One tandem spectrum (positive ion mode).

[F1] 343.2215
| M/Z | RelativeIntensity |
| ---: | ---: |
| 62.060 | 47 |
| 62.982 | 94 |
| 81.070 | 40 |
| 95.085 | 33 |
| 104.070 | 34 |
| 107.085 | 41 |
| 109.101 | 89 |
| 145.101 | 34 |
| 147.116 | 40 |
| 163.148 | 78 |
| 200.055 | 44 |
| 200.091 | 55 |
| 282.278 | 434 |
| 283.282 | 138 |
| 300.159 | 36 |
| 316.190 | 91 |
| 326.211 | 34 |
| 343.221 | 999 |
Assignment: Low-mass fragments fit 163.148 C12H19+, 147.116 C11H15+, 145.101 C11H13+, 109.101 C8H13+, 107.085 C8H11+, 104.070 C4H10NO2+, 81.070 C6H9+, 62.060 C2H8NO+. tR 8.1 min.

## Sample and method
Sample origin: Alternaria
MS platform: Q Exactive
Preparation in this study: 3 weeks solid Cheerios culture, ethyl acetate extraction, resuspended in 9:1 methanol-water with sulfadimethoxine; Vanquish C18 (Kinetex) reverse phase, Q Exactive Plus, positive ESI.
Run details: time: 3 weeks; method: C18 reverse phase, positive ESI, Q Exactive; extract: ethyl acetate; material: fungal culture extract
Data set: Chemical and Genetic Fungal Diversity
Tags: LCMS, ALTERNARIA
Repository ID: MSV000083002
